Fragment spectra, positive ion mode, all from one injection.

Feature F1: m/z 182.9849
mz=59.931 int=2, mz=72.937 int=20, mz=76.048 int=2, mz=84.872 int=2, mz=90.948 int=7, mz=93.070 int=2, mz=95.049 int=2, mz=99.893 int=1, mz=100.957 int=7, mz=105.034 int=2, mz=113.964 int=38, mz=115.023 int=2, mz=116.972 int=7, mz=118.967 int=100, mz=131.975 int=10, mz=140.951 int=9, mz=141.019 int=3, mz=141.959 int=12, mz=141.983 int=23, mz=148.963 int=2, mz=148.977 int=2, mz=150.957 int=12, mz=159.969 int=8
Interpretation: Likely inorganic or metal-containing ion. RT = 422 s

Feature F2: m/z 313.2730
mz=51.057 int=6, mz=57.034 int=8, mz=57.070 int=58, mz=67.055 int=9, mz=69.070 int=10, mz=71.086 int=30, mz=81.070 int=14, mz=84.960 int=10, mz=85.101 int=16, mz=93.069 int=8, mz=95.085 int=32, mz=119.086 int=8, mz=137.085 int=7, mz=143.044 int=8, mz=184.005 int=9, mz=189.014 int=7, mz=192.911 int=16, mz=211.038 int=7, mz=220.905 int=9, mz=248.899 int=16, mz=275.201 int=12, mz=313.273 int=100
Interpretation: Tentatively the lipid MG 16:0 (C19H38O4, [M+H-H2O]+). RT = 423 s.
Peak assignments: 57.034 = C3H5O+ | 57.070 = C4H9+ | 67.055 = C5H7+ | 69.070 = C5H9+ | 71.086 = C5H11+ | 81.070 = C6H9+ | 85.101 = C6H13+ | 93.069 = C7H9+ | 95.085 = C7H11+ | 119.086 = C9H11+ (C10H26O3 lost) | 313.273 = C19H37O3+ (precursor)

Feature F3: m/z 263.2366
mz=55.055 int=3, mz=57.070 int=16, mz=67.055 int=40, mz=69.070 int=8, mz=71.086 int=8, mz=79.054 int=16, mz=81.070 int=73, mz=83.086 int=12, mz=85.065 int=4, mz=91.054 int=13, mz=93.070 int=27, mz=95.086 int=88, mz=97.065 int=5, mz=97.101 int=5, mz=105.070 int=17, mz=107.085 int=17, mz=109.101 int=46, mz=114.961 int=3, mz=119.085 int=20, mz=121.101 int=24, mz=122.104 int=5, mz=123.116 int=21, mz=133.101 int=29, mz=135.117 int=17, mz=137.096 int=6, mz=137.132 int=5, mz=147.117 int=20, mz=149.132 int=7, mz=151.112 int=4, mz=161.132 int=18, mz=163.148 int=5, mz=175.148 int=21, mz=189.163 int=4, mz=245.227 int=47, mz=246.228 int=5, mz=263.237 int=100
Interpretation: The ion is C18H31O+. Class: Fatty Acyls. RT = 424 s.
Peak assignments: 57.070 = C4H9+ | 67.055 = C5H7+ (C13H24O lost) | 69.070 = C5H9+ (C13H22O lost) | 71.086 = C5H11+ (C13H20O lost) | 79.054 = C6H7+ (C12H24O lost) | 81.070 = C6H9+ (C12H22O lost) | 83.086 = C6H11+ (C12H20O lost) | 85.065 = C5H9O+ (C13H22 lost) | 91.054 = C7H7+ (C11H24O lost) | 93.070 = C7H9+ (C11H22O lost) | 95.086 = C7H11+ (C11H20O lost) | 97.065 = C6H9O+ (C12H22 lost) | 97.101 = C7H13+ (C11H18O lost) | 105.070 = C8H9+ (C10H22O lost) | 107.085 = C8H11+ (C10H20O lost) | 109.101 = C8H13+ (C10H18O lost) | 119.085 = C9H11+ (C9H20O lost) | 121.101 = C9H13+ (C9H18O lost) | 123.116 = C9H15+ (C9H16O lost) | 133.101 = C10H13+ (C8H18O lost) | 135.117 = C10H15+ (C8H16O lost) | 137.096 = C9H13O+ (C9H18 lost) | 137.132 = C10H17+ (C8H14O lost) | 147.117 = C11H15+ (C7H16O lost) | 149.132 = C11H17+ (C7H14O lost) | 151.112 = C10H15O+ (C8H16 lost) | 161.132 = C12H17+ (C6H14O lost) | 163.148 = C12H19+ (C6H12O lost) | 175.148 = C13H19+ (C5H12O lost) | 189.163 = C14H21+ (C4H10O lost) | 245.227 = C18H29+ (H2O lost) | 263.237 = C18H31O+ (precursor)

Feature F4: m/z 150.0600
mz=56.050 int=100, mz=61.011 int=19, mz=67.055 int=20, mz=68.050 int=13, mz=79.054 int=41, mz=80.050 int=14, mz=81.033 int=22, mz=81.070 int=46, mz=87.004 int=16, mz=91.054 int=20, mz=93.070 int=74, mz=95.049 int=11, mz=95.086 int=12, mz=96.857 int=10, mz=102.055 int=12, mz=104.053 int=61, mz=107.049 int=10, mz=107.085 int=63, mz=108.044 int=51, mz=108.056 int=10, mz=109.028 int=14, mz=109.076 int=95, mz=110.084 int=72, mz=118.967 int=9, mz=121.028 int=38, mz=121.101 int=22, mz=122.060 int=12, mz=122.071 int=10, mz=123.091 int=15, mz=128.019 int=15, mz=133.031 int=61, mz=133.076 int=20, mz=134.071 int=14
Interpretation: Ion C5H12NO2S+, likely [M+H]+ of C5H11NO2S; structure open. RT = 425 s

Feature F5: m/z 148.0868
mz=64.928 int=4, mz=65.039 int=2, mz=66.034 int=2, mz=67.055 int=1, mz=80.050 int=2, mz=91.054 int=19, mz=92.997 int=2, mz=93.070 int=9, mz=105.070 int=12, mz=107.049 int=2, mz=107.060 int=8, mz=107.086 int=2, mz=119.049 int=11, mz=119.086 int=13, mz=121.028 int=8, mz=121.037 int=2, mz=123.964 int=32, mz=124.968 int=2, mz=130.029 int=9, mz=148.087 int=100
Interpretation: Ion C8H10N3+, likely [M+H]+ of C8H9N3; structure open. RT = 425 s

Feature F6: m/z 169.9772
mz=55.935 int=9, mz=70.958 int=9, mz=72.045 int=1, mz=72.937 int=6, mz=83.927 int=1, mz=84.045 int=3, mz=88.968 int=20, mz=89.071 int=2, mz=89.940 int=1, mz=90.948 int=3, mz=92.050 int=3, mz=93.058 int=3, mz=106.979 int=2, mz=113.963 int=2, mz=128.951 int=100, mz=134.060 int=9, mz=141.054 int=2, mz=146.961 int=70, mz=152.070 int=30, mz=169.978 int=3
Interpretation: Likely inorganic or metal-containing ion. RT = 428 s

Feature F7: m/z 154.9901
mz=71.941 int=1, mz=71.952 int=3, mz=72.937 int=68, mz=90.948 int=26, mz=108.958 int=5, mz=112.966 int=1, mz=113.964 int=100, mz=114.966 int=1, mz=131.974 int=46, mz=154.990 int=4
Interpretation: Likely inorganic or metal-containing ion. RT = 429 s

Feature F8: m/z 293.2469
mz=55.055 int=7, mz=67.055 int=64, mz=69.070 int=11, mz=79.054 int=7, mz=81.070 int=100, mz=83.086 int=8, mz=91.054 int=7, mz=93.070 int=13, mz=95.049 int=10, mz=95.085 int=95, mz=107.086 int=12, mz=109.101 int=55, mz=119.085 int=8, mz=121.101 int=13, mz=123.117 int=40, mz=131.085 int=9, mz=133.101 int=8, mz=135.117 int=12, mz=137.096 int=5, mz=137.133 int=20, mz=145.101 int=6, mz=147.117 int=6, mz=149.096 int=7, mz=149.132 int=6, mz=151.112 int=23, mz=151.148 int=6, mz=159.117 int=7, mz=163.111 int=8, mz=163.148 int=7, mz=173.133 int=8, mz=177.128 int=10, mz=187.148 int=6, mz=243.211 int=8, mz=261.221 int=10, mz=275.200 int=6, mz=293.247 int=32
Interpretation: Tentatively the lipid FA 18:3 methyl ester (C19H32O2, [M+H]+). RT = 429 s.
Peak assignments: 55.055 = C4H7+ | 67.055 = C5H7+ | 69.070 = C5H9+ | 79.054 = C6H7+ | 81.070 = C6H9+ | 83.086 = C6H11+ | 91.054 = C7H7+ | 93.070 = C7H9+ | 95.049 = C6H7O+ (C13H26O lost) | 95.085 = C7H11+ (C12H22O2 lost) | 107.086 = C8H11+ (C11H22O2 lost) | 109.101 = C8H13+ (C11H20O2 lost) | 119.085 = C9H11+ (C10H22O2 lost) | 121.101 = C9H13+ (C10H20O2 lost) | 123.117 = C9H15+ (C10H18O2 lost) | 131.085 = C10H11+ (C9H22O2 lost) | 133.101 = C10H13+ (C9H20O2 lost) | 135.117 = C10H15+ (C9H18O2 lost) | 137.096 = C9H13O+ (C10H20O lost) | 137.133 = C10H17+ (C9H16O2 lost) | 145.101 = C11H13+ (C8H20O2 lost) | 147.117 = C11H15+ (C8H18O2 lost) | 149.096 = C10H13O+ (C9H20O lost) | 149.132 = C11H17+ (C8H16O2 lost) | 151.112 = C10H15O+ (C9H18O lost) | 151.148 = C11H19+ (C8H14O2 lost) | 159.117 = C12H15+ (C7H18O2 lost) | 163.111 = C11H15O+ (C8H18O lost) | 163.148 = C12H19+ (C7H14O2 lost) | 177.128 = C12H17O+ (C7H16O lost) | 243.211 = C18H27+ (CH6O2 lost) | 261.221 = C18H29O+ (CH4O lost) | 293.247 = C19H33O2+ (precursor)

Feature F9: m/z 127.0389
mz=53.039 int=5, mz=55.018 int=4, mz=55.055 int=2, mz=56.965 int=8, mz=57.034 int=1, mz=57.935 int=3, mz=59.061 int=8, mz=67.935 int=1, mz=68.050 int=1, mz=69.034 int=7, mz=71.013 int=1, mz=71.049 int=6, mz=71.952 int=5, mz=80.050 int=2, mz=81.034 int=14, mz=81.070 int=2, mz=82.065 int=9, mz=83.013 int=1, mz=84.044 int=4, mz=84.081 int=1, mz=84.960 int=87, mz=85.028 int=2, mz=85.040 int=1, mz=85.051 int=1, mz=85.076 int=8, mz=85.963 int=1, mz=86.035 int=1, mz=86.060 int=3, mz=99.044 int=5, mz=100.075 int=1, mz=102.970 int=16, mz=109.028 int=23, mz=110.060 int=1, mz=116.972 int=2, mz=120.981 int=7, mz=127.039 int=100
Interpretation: Ion formula probably C6H7O3+. RT = 430 s

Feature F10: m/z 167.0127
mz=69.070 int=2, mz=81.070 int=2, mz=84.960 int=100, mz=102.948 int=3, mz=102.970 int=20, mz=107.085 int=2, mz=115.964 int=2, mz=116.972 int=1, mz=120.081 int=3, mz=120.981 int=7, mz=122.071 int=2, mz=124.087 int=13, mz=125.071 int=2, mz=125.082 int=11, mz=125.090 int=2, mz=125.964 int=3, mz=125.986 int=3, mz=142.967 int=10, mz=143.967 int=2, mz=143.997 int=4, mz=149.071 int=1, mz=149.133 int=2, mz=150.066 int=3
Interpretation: Probably not a sample metabolite as such: calcium adduct ion, CaC5H7N2O2+. RT = 434 s

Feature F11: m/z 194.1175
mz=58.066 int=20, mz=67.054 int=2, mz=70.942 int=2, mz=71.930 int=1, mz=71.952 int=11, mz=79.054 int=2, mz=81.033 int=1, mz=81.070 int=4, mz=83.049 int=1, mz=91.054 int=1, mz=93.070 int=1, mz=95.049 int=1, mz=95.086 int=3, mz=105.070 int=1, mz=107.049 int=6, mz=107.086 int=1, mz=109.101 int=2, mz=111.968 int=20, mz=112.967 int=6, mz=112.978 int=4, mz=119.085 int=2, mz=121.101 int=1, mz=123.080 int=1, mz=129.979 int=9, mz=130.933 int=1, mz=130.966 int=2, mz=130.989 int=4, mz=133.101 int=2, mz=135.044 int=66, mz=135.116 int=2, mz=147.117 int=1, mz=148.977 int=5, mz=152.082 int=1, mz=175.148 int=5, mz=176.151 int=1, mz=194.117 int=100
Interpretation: Tentatively (4-carboxyphenyl)methyl-trimethylazanium, C[N+](C)(C)Cc1ccc(C(=O)O)cc1 (C11H16NO2, [M]+). RT = 434 s.
Peak assignments: 58.066 = C3H8N+ (C8H8O2 lost) | 81.070 = C6H9+ (C5H7NO2 lost) | 95.086 = C7H11+ (C4H5NO2 lost) | 107.049 = C7H7O+ (C4H9NO lost) | 135.044 = C8H7O2+ (C3H9N lost) | 194.117 = C11H16NO2+ (precursor)
Ranked candidates for C11H16NO2 [M]+: (4-carboxyphenyl)methyl-trimethylazanium, C[N+](C)(C)Cc1ccc(C(=O)O)cc1: 0.50 | something else: 0.50

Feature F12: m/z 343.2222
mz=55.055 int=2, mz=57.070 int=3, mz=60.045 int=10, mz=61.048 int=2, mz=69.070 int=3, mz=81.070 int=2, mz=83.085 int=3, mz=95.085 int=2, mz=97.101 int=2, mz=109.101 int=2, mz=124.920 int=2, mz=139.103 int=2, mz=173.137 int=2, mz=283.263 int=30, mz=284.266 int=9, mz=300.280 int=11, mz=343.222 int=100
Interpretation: By mass alone: 109.101 C8H13+, 97.101 C7H13+, 95.085 C7H11+, 83.085 C6H11+, 81.070 C6H9+, 69.070 C5H9+, 60.045 C2H6NO+, 57.070 C4H9+, 55.055 C4H7+. No formula scored well. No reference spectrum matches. RT = 434 s

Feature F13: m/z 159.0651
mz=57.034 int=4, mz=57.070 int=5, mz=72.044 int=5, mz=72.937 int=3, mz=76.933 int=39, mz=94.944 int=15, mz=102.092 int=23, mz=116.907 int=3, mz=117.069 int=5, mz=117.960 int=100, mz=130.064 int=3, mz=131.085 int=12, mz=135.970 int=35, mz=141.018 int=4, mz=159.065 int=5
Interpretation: Likely inorganic or metal-containing ion. A better scan would help confirm this. RT = 434 s

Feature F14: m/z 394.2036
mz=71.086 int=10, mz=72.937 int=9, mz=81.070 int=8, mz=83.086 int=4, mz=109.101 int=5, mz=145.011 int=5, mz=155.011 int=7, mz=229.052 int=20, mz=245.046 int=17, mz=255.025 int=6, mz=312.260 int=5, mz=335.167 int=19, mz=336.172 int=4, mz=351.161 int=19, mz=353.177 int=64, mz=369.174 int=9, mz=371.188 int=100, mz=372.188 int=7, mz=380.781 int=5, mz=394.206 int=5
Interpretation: By mass alone: 109.101 C8H13+, 81.070 C6H9+, 71.086 C5H11+. No formula scored well. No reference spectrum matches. RT = 434 s

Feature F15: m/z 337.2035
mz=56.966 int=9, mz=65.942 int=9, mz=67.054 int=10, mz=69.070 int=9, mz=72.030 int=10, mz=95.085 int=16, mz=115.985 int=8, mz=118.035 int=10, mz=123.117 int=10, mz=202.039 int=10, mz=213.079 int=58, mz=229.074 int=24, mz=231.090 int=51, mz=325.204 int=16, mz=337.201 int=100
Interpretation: By mass alone: 123.117 C9H15+, 95.085 C7H11+, 69.070 C5H9+, 67.054 C5H7+. No formula scored well. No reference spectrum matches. RT = 435 s

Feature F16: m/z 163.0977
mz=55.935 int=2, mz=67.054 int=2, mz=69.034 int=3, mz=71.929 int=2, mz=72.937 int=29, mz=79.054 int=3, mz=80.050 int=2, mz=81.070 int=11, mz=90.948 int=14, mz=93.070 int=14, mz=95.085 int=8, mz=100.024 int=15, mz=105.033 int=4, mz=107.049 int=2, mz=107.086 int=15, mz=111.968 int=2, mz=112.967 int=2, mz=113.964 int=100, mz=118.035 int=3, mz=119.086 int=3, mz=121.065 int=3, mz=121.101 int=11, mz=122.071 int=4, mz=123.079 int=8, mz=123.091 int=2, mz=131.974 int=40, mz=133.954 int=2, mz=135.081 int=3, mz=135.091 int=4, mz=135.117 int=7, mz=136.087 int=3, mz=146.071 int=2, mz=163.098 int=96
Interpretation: Ion formula probably C8H11N4+. The call may need more than this one scan. RT = 437 s

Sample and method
Source given for the study: C57BL/6N
Mass spectrometer: Q Exactive
Preparation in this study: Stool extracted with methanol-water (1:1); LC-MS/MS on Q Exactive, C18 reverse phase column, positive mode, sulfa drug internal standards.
Sample metadata: latitude and longitude as deposited: 42.06 N, 87.67 W; time: surgery; material: control food; extract: methanol-water (1:1); method: C18 reverse phase, positive mode, Q Exactive
Dataset: ONR Primary - Stool
Tags: sleep, GNPS, ONR, Stool, Metabolomics
MassIVE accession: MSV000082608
